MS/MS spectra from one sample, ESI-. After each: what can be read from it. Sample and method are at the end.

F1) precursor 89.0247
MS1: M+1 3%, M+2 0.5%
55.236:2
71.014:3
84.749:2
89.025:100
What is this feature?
Ion formula probably C3H5O3-. This scan alone may not settle the call. RT 6.1 min. Energy setting: 40.

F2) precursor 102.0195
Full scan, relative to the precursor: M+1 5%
52.014:3
57.034:9
58.030:16 <C2H4NO->
59.014:27 <C2H3O2->
73.030:17
74.025:38 <C2H4NO2->
102.020:100 <C3H4NO3- precursor>
Best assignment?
Tentatively N-formylglycine, O=CNCC(=O)O (C3H5NO3, [M-H]-). Likely class: Carboxylic acids and derivatives. Confidence 0.69. RT 7.3 min. Energy setting: 40.
Possible structures for C3H5NO3 [M-H]- (probability): N-formylglycine, O=CNCC(=O)O: 69%; not listed: 31%

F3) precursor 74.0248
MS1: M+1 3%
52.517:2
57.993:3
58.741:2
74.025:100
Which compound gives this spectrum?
The ion is C2H4NO2-. This scan alone may not settle the call. RT 7.6 min. Energy setting: 40.

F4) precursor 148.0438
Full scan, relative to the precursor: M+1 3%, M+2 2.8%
59.014:7 <C2H3O2->
70.030:79 <C3H4NO->
72.046:14 <C3H6NO->
85.971:5 <C2NOS->
86.025:16 <C3H4NO2->
88.041:16 <C3H6NO2->
89.025:15
89.995:4
100.041:14 <C4H6NO2->
101.024:14
120.067:100
130.051:9
133.845:4
148.044:10 <C5H10NO2S- precursor>
Which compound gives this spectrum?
The ion is C5H10NO2S-. Confidence 0.94. RT 7.4 min. Energy setting: 40.

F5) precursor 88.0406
59.014:4 <C2H3O2->
71.014:30 <C3H3O2->
88.041:100 <C3H6NO2- precursor>
What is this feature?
[M-H]- of C3H7NO2; a weak lead is Alanine, CC(N)C(=O)O or something close to it. Likely class: Carboxylic acids and derivatives. Confidence 0.53. The spectrum may be mixed. RT 7.0 min. Energy setting: 40.
Possible structures for C3H7NO2 [M-H]- (probability): Alanine, CC(N)C(=O)O: 41%; beta-Alanine, NCCC(=O)O: 6%; not listed: 53%

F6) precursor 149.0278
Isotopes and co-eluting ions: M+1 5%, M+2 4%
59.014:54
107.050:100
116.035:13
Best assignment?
Ion formula probably C5H9O3S-. Some main peaks are unassigned, so the spectrum may be mixed. RT 6.7 min. Energy setting: 40.

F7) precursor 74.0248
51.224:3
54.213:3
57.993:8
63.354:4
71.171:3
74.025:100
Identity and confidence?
The ion is C2H4NO2-. Possibly formed in the source. RT 7.0 min. Energy setting: 40.

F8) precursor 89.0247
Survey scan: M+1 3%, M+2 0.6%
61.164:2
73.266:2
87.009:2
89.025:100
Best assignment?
The ion is C3H5O3-. This scan alone may not settle the call. RT 6.9 min. Energy setting: 40.

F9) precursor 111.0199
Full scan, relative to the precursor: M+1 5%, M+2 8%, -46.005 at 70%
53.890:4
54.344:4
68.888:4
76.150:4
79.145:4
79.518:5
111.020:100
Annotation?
The ion is C4H3N2O2-. This scan alone may not settle the call. RT 6.3 min. Energy setting: 40.

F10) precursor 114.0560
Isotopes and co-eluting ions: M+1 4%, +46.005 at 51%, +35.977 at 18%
60.907:3
70.030:7 <C3H4NO->
71.050:8 <C4H7O->
79.934:3
109.975:4
114.056:100 <C5H8NO2- precursor>
What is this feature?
C5H8NO2-; most likely C5H9NO2 as [M-H]-. No structure assigned. Confidence 0.72. RT 7.6 min. Energy setting: 40.
Possible structures for C5H9NO2 [M-H]- (probability): 4-hydroxy-3-iminopentan-2-one, CC(=O)C(=N)C(C)O: 14%; 4-hydroxy-1-iminopentan-2-one, CC(O)CC(=O)C=N: 4%; not listed: 82%

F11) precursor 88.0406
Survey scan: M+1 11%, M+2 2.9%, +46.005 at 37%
59.014:2 <C2H3O2->
71.014:12 <C3H3O2->
80.062:2
83.871:2
88.041:100 <C3H6NO2- precursor>
What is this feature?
[M-H]- of C3H7NO2; a weak lead is beta-Alanine, NCCC(=O)O or something close to it. Confidence 0.52. RT 6.3 min. Energy setting: 40.
Possible structures for C3H7NO2 [M-H]- (probability): Alanine, CC(N)C(=O)O: 30%; beta-Alanine, NCCC(=O)O: 30%; Lactamide, CC(O)C(N)=O: 5%; not listed: 35%

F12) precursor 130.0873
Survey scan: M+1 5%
85.066:3 <C5H9O->
88.041:4 <C3H6NO2->
130.087:100 <C6H12NO2- precursor>
Identity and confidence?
The ion is C6H12NO2-. Confidence 1.00. RT 7.3 min. Energy setting: 40.

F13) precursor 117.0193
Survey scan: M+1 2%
51.031:1
51.033:1
59.014:4 <C2H3O2- acetate or sugar cross-ring ion>
71.050:3
73.030:100 <C3H5O2->
74.025:2
96.979:2
99.009:10 <C4H3O3->
111.874:2
117.019:29 <C4H5O4- precursor>
Best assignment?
[M-H]- of C4H6O4, probably Succinic acid, O=C(O)CCC(=O)O. Confidence 0.78. RT 7.0 min. Energy setting: 40.
Possible structures for C4H6O4 [M-H]- (probability): Succinic acid, O=C(O)CCC(=O)O: 78%; not listed: 22%

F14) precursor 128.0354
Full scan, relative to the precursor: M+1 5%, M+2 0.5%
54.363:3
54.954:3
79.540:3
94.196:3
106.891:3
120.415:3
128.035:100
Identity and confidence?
The ion is C5H6NO3-. This scan alone may not settle the call. RT 6.5 min. Energy setting: 40.

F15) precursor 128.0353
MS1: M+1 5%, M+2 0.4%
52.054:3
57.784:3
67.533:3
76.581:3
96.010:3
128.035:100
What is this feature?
The ion is C5H6NO3-. This scan alone may not settle the call. RT 6.9 min. Energy setting: 40.

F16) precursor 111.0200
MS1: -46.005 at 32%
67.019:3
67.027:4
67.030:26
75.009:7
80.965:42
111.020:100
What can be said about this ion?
The ion is C4H3N2O2-. RT 7.1 min. Energy setting: 40.

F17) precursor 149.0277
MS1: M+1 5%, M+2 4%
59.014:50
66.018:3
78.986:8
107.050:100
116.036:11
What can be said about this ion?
Ion formula probably C5H9O3S-. Some main peaks are unassigned, so the spectrum may be mixed. RT 6.9 min. Energy setting: 40.

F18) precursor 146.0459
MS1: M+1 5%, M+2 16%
51.979:3
51.981:3
59.014:5 <C2H3O2->
66.005:4
70.030:69 <C3H4NO->
72.046:21 <C3H6NO->
74.883:4
85.118:4
86.025:15 <C3H4NO2->
88.041:17 <C3H6NO2->
100.040:13 <C4H6NO2->
101.025:4 <C4H5O3->
120.067:100
130.051:13
What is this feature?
The ion is C5H8NO4-. Likely class: Carboxylic acids and derivatives. Confidence 0.98. RT 7.8 min. Energy setting: 40.

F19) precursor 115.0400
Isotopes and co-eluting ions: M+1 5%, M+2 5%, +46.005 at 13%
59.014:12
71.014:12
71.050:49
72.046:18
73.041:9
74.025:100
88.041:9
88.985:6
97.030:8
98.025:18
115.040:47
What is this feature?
The ion is C5H7O3-. Some main peaks are unassigned, so the spectrum may be mixed. RT 7.4 min. Energy setting: 40.

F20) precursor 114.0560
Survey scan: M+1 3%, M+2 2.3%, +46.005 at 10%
59.014:3 <C2H3O2->
67.100:2
70.030:2 <C3H4NO->
71.050:4 <C4H7O->
72.009:3 <C2H2NO2->
79.932:2
86.025:3 <C3H4NO2->
103.910:2
114.056:100 <C5H8NO2- precursor>
Annotation?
C5H8NO2-; most likely C5H9NO2 as [M-H]-. No structure assigned. Confidence 0.88. RT 6.2 min. Energy setting: 40.
Possible structures for C5H9NO2 [M-H]- (probability): 2-oxopentanamide, CCCC(=O)C(N)=O: 12%; not listed: 88%

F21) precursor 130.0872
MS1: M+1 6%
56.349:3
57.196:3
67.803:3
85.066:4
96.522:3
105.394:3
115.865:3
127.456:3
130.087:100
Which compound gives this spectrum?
The ion is C6H12NO2-. This scan alone may not settle the call. RT 7.9 min. Energy setting: 40.

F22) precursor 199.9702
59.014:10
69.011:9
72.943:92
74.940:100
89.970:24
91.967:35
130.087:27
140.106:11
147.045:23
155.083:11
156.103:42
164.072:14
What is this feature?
No formula scored well. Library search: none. RT 6.8 min. Energy setting: 40.

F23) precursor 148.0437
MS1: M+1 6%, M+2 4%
59.013:5 <C2H3O2->
59.091:4
70.030:78 <C3H4NO->
71.972:4
72.045:22 <C3H6NO->
74.025:4 <C2H4NO2->
86.025:14 <C3H4NO2->
88.041:15 <C3H6NO2->
100.040:11 <C4H6NO2->
101.024:5
120.067:100
125.145:4
130.051:10
Identity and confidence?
The ion is C5H10NO2S-. Likely class: Carboxylic acids and derivatives. Confidence 0.94. RT 7.8 min. Energy setting: 40.

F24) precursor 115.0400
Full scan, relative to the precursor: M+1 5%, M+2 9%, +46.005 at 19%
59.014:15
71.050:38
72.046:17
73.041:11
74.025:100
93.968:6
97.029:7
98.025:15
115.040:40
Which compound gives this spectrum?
The ion is C5H7O3-. Some main peaks are unassigned, so the spectrum may be mixed. RT 7.8 min. Energy setting: 40.

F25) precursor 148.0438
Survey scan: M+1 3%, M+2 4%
70.030:77 <C3H4NO->
72.045:22 <C3H6NO->
86.025:15 <C3H4NO2->
88.041:17 <C3H6NO2->
100.040:17 <C4H6NO2->
120.067:100
129.158:4
130.051:9
148.044:8 <C5H10NO2S- precursor>
Identity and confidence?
The ion is C5H10NO2S-. Likely class: Carboxylic acids and derivatives. Confidence 0.94. RT 6.2 min. Energy setting: 40.

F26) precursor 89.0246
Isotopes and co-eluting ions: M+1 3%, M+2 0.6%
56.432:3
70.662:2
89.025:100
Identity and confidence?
Ion formula probably C3H5O3-. Possibly formed in the source. RT 7.7 min. Energy setting: 40.

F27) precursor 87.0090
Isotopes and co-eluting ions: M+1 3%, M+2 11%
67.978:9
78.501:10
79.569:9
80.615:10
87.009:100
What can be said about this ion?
The ion is C3H3O3-. Possibly formed in the source. RT 6.4 min. Energy setting: 40.

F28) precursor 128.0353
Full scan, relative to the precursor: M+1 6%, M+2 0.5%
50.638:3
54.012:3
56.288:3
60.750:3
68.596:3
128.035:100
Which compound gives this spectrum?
The ion is C5H6NO3-. This scan alone may not settle the call. RT 7.5 min. Energy setting: 40.

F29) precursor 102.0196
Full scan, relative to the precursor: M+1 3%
57.034:14
58.030:15 <C2H4NO->
59.014:26 <C2H3O2->
72.009:7 <C2H2NO2->
73.029:6
74.025:29 <C2H4NO2->
85.030:6
90.911:4
100.004:4
102.020:100 <C3H4NO3- precursor>
Which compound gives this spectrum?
Tentatively N-formylglycine, O=CNCC(=O)O (C3H5NO3, [M-H]-). Likely class: Carboxylic acids and derivatives. Confidence 0.70. RT 6.3 min. Energy setting: 40.
Possible structures for C3H5NO3 [M-H]- (probability): N-formylglycine, O=CNCC(=O)O: 70%; not listed: 30%

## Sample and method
Source: Mus musculus
Mass spectrometer: Thermo Q Exactive Orbitrap
Material: T cells
Extract: 80% methanol
Run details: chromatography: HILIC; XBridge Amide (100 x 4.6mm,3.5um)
